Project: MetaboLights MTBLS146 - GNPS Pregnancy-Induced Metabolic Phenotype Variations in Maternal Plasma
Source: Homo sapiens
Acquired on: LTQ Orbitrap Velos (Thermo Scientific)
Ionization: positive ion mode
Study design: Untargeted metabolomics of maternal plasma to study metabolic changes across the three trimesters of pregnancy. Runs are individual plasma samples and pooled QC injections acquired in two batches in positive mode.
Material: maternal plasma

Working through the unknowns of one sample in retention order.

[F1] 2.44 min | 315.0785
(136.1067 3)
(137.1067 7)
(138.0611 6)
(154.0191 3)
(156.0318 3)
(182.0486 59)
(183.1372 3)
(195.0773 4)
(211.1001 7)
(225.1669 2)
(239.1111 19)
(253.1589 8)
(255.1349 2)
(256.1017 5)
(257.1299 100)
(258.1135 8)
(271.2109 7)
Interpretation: Best ion formula, uncertain: C10H16N2NaO8+. A better scan would help confirm this. Some main peaks are unassigned, so the spectrum may be mixed.

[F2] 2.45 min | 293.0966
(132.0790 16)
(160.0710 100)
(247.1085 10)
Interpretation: Best ion formula, uncertain: C10H17N2O8+. Another ion of the same compound would help confirm this. Some main peaks are unassigned, so the spectrum may be mixed.

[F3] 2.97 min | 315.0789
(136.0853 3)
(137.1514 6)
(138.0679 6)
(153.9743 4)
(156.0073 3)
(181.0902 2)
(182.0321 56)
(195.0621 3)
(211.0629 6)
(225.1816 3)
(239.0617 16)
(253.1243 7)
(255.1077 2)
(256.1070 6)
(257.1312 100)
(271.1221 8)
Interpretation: Best ion formula, uncertain: C10H16N2NaO8+. A better scan would help confirm this. Some main peaks are unassigned, so the spectrum may be mixed.

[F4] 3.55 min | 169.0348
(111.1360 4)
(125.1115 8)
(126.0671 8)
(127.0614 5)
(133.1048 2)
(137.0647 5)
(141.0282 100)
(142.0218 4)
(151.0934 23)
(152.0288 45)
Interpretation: Best ion formula, uncertain: C5H5N4O3+. A better scan would help confirm this.

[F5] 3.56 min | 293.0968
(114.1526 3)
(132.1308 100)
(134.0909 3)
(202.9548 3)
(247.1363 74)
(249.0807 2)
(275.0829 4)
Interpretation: Best ion formula, uncertain: C10H17N2O8+. Another ion of the same compound would help confirm this. Some main peaks are unassigned, so the spectrum may be mixed.

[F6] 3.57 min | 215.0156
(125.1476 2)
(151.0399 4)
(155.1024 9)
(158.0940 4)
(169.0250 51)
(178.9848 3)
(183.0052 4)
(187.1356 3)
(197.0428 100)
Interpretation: Best ion formula, uncertain: C6H8NaO7+. A better scan would help confirm this. Some main peaks are unassigned, so the spectrum may be mixed.

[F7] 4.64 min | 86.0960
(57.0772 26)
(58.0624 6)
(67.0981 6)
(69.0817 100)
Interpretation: Best ion formula, uncertain: C5H12N+. A better scan would help confirm this. Some main peaks are unassigned, so the spectrum may be mixed.

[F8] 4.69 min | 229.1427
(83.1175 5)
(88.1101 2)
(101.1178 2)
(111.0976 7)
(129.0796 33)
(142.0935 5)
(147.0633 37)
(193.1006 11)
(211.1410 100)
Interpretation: Best ion formula, uncertain: C12H21O4+. A better scan would help confirm this. Some main peaks are unassigned, so the spectrum may be mixed.

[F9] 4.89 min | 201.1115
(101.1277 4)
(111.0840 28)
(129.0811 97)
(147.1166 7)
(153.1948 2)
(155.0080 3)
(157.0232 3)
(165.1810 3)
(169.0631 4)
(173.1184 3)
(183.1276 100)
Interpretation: Best ion formula, uncertain: C10H17O4+. A better scan would help confirm this. Some main peaks are unassigned, so the spectrum may be mixed.

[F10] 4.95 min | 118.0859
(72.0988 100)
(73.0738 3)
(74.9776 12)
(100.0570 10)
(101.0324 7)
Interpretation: Ion formula C5H12NO2+; adduct and structure open. Some main peaks are unassigned, so the spectrum may be mixed.

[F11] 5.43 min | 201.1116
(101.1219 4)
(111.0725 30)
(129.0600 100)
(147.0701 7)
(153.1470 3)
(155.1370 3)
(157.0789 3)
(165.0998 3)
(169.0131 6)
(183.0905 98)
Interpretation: Best ion formula, uncertain: C10H17O4+. A better scan would help confirm this. Some main peaks are unassigned, so the spectrum may be mixed.

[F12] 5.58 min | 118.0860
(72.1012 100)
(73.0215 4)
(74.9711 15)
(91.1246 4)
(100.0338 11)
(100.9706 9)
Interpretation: Best ion formula, uncertain: C5H12NO2+. Some main peaks are unassigned, so the spectrum may be mixed.

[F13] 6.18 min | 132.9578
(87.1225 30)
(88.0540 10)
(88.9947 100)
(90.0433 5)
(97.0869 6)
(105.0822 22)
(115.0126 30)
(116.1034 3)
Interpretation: Likely inorganic or metal-containing ion. A better scan would help confirm this. Estimated probability 0.68.

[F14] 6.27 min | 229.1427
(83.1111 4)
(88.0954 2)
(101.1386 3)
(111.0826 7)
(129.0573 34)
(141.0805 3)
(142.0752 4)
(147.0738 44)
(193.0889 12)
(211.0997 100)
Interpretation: Best ion formula, uncertain: C12H21O4+. A better scan would help confirm this. Some main peaks are unassigned, so the spectrum may be mixed.

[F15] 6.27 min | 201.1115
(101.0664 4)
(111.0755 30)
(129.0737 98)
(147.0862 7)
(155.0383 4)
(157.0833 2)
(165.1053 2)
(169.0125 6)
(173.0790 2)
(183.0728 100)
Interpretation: Best ion formula, uncertain: C10H17O4+. A better scan would help confirm this. Some main peaks are unassigned, so the spectrum may be mixed.

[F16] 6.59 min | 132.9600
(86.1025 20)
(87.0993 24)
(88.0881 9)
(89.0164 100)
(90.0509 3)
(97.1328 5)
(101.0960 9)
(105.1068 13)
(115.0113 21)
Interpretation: Likely inorganic or metal-containing ion. A better scan would help confirm this. Estimated probability 0.78.

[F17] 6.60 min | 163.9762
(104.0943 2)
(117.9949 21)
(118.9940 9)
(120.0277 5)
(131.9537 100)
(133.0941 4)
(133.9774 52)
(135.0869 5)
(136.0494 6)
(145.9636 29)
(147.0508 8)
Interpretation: Likely inorganic or metal-containing ion. A better scan would help confirm this. Estimated probability 0.72.

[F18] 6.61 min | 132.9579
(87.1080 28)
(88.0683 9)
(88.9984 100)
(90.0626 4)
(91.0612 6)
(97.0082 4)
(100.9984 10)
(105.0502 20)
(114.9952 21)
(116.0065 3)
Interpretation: Likely inorganic or metal-containing ion. A better scan would help confirm this. Estimated probability 0.75.

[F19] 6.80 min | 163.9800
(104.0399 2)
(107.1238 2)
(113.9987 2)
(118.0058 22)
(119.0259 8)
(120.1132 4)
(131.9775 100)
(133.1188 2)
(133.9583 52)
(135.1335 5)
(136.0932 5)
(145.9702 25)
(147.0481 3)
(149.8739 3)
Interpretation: Likely inorganic or metal-containing ion. A better scan would help confirm this. Estimated probability 0.78.

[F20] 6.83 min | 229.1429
(83.0559 5)
(88.1241 2)
(101.1216 3)
(111.0888 6)
(129.0439 32)
(141.1129 5)
(142.1712 3)
(147.0329 40)
(193.0953 12)
(197.0871 2)
(211.1308 100) = C12H19O3+
Interpretation: C12H21O4+; most likely C12H20O4 as [M+H]+. No structure assigned. A better scan would help confirm this. Estimated probability 0.72.

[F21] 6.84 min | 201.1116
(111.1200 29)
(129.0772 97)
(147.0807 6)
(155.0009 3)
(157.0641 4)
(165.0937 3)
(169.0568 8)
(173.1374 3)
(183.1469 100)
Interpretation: Best ion formula, uncertain: C10H17O4+. A better scan would help confirm this. Some main peaks are unassigned, so the spectrum may be mixed.

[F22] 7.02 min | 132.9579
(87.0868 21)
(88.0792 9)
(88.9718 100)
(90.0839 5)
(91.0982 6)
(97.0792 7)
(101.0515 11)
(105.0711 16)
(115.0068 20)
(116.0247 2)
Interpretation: Likely inorganic or metal-containing ion. A better scan would help confirm this. Estimated probability 0.68.
